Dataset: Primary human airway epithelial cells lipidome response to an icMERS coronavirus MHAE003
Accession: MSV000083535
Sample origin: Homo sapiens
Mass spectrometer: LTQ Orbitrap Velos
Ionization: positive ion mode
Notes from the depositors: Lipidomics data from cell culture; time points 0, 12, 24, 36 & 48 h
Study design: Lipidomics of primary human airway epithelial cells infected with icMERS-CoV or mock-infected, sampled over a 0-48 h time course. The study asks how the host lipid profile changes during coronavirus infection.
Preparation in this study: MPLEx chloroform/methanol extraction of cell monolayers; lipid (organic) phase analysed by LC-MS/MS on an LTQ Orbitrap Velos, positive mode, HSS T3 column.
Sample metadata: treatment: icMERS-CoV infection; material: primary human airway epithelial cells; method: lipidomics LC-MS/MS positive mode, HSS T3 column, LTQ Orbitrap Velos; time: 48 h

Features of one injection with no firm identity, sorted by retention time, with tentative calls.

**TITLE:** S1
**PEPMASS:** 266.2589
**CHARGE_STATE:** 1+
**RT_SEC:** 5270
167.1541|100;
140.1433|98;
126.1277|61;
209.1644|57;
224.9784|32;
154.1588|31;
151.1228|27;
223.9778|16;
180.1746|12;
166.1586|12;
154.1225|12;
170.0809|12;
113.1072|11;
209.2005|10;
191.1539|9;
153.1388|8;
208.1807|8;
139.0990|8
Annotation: Low-mass fragments fit 167.1541 C10H19N2+, 166.1586 C11H20N+, 154.1588 C10H20N+, 153.1388 C9H17N2+, 151.1228 C9H15N2+, 140.1433 C9H18N+, 126.1277 C8H16N+, 113.1072 C6H13N2+. Candidate ion formulas, none certain: C16H32N3+ 0.16. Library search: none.

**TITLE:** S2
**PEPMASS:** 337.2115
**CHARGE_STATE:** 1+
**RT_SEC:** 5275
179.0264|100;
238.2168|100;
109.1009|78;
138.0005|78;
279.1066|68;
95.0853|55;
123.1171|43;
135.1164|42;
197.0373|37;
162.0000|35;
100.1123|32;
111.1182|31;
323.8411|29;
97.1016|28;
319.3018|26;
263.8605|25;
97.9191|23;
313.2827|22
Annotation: Low-mass fragments fit 135.1164 C10H15+, 123.1171 C9H15+, 109.1009 C8H13+, 100.1123 C6H14N+, 97.1016 C7H13+, 95.0853 C7H11+. No confident formula. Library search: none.

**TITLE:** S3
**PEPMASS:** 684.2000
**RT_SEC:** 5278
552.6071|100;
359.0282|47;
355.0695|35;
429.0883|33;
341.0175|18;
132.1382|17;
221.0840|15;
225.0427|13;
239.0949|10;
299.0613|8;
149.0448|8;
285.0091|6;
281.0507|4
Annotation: Likely siloxane background ion. Estimated probability 0.95.

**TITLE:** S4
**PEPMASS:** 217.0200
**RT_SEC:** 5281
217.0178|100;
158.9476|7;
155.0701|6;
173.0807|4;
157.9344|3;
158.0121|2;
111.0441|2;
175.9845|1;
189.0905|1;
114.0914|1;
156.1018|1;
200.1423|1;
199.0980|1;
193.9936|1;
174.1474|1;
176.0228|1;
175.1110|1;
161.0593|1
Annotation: No confident formula. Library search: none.

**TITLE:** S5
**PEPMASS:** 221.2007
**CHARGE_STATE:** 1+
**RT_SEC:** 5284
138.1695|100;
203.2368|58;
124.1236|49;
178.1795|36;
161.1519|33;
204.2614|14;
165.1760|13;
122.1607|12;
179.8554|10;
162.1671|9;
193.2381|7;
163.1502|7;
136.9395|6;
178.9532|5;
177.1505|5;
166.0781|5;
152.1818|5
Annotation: Tentative composition C14H25N2+. This ion alone may not settle the call. Some main peaks are unassigned, so the spectrum may be mixed.

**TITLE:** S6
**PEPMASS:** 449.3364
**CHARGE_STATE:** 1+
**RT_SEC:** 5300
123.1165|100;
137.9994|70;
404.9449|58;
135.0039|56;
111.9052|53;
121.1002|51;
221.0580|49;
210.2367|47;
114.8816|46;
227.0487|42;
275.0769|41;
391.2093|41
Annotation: Tentative composition C26H45N2O4+.

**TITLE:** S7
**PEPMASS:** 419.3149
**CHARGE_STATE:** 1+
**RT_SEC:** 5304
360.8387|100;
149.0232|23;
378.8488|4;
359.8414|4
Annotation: Likely formula C26H42O4 ([M+H]+, ion C26H43O4+). Some main peaks are unassigned, so the spectrum may be mixed.

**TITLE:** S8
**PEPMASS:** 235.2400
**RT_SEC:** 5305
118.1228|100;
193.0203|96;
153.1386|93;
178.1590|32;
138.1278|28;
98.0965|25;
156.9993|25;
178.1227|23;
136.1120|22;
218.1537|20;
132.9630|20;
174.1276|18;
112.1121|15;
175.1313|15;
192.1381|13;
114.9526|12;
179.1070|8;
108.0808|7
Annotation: The ion at 118.1228 would be the monomer if this is a proton-bound dimer. Low-mass fragments fit 118.1228 C6H16NO+. No confident formula. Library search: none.

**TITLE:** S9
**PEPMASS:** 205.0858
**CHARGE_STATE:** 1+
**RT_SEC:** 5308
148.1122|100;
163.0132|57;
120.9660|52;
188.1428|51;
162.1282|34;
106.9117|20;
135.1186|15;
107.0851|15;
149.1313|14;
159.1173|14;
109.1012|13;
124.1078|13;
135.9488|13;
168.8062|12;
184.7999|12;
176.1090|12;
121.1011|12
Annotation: Tentative composition C12H13O3+. This scan alone may not settle the call.

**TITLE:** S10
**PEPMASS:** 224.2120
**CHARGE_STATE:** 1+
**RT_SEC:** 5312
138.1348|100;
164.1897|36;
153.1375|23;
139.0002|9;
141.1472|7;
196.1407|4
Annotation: Ion formula C13H26N3+; adduct and structure open. This scan alone may not settle the call. Some main peaks are unassigned, so the spectrum may be mixed.

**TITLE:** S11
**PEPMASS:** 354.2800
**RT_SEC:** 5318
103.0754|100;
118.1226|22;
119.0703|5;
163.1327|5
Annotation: Low-mass fragments fit 163.1327 C8H19O3+, 119.0703 C5H11O3+, 118.1226 C6H16NO+. No confident formula. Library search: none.

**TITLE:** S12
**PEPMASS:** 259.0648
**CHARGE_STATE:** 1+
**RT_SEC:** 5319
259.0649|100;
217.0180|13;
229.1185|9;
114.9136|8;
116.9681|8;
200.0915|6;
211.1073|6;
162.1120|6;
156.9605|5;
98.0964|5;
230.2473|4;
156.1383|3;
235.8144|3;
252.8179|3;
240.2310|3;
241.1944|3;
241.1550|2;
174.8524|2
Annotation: Precursor loses C3H6 to 217.0180. No confident formula. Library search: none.

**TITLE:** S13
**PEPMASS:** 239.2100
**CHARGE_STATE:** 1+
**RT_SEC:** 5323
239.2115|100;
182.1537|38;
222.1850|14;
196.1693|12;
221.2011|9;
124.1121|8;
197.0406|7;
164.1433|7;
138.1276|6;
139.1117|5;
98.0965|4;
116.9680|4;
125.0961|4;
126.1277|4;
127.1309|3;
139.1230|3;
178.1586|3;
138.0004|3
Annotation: Likely formula C14H26N2O ([M+H]+, ion C14H27N2O+). Estimated probability 0.71.
Annotated peaks: 239.2115: C14H27N2O+ precursor | 222.1850: C14H24NO+ (loss of NH3) | 221.2011: C14H25N2+ (loss of H2O) | 196.1693: C12H22NO+ (loss of C2H5N) | 182.1537: C11H20NO+ (loss of C3H7N) | 178.1586: C12H20N+ (loss of C2H7NO) | 164.1433: C11H18N+ (loss of C3H9NO) | 139.1230: C8H15N2+ | 139.1117: C9H15O+ | 138.1276: C9H16N+ | 126.1277: C8H16N+ | 125.0961: C8H13O+ | 124.1121: C8H14N+ | 98.0965: C6H12N+

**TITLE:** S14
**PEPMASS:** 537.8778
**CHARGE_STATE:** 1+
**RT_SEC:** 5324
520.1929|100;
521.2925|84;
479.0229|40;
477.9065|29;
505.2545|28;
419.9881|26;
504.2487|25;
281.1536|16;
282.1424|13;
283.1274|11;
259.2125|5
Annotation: Likely inorganic or metal-containing ion. This scan alone may not settle the call. Estimated probability 0.78.

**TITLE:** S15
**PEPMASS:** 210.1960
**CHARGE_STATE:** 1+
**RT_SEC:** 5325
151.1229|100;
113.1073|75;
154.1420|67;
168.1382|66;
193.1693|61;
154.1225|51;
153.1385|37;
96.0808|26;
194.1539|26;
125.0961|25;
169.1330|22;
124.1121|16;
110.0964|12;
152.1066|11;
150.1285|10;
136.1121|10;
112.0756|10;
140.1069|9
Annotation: Likely formula C12H23N3 ([M+H]+, ion C12H24N3+). This scan alone may not settle the call. Estimated probability 0.79.
Annotated peaks: 193.1693: C12H21N2+ (loss of NH3) | 153.1385: C9H17N2+ (loss of C3H7N) | 151.1229: C9H15N2+ (loss of C3H9N) | 150.1285: C10H16N+ (loss of C2H8N2) | 136.1121: C9H14N+ (loss of C3H10N2) | 124.1121: C8H14N+ (loss of C4H10N2) | 113.1073: C6H13N2+ (loss of C6H11N) | 110.0964: C7H12N+ | 96.0808: C6H10N+

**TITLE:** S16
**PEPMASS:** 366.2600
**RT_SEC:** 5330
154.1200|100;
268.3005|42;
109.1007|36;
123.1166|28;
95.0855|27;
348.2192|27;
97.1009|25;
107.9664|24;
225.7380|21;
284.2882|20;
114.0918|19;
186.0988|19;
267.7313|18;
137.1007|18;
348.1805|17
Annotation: Low-mass fragments fit 123.1166 C9H15+, 109.1007 C8H13+, 97.1009 C7H13+, 95.0855 C7H11+. No confident formula. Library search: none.

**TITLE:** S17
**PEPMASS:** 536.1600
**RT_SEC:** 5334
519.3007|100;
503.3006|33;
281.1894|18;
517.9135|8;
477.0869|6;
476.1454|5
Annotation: Likely siloxane background ion. This scan alone may not settle the call. Estimated probability 0.93.

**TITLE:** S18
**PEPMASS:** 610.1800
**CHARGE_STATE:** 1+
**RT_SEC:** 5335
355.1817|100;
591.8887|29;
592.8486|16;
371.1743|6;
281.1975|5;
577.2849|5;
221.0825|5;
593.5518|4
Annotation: Likely siloxane background ion. This scan alone may not settle the call. Estimated probability 0.93.

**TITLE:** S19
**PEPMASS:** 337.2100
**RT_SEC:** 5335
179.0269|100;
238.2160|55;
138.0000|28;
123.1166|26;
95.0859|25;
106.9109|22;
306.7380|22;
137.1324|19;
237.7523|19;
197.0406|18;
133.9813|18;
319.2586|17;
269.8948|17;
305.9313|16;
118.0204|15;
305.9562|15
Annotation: Low-mass fragments fit 137.1324 C10H17+, 123.1166 C9H15+, 95.0859 C7H11+. No confident formula. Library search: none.

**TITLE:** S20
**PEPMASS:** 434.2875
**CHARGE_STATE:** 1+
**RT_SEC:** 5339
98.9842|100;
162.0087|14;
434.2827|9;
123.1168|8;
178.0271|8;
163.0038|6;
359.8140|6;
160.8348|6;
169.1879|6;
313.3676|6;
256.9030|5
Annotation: Tentative composition C25H40NO5+. This scan alone may not settle the call. Some main peaks are unassigned, so the spectrum may be mixed.

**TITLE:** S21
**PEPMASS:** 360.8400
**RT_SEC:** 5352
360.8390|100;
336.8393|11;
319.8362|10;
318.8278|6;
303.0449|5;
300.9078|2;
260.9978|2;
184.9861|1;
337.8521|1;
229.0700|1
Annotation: Likely inorganic or metal-containing ion. Estimated probability 0.80.

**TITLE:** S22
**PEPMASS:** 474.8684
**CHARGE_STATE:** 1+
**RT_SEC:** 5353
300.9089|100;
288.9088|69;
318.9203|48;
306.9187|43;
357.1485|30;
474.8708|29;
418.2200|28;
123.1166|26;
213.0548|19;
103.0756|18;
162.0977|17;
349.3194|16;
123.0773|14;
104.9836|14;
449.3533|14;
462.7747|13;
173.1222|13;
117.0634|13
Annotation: Low-mass fragments fit 123.1166 C9H15+. No confident formula. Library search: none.

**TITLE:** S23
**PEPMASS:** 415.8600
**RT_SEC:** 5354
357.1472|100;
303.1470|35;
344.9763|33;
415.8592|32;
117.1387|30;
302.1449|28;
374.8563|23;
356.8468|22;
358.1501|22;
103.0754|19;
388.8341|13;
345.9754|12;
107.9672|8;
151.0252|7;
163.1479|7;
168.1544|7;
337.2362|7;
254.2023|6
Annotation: Low-mass fragments fit 163.1479 C12H19+, 117.1387 C6H17N2+. No confident formula. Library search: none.

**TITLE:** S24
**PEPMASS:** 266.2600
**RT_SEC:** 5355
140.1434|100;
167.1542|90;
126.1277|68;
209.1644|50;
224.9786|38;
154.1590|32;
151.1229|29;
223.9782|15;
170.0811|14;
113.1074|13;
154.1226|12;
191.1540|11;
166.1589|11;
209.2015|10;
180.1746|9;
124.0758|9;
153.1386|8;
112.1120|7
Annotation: Low-mass fragments fit 167.1542 C10H19N2+, 166.1589 C11H20N+, 154.1590 C10H20N+, 153.1386 C9H17N2+, 151.1229 C9H15N2+, 140.1434 C9H18N+, 126.1277 C8H16N+, 113.1074 C6H13N2+, 112.1120 C7H14N+. No confident formula. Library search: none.

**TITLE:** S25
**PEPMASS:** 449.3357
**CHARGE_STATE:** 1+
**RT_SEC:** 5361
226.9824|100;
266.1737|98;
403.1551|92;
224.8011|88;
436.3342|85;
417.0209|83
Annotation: Tentative composition C26H45N2O4+. This scan alone may not settle the call.
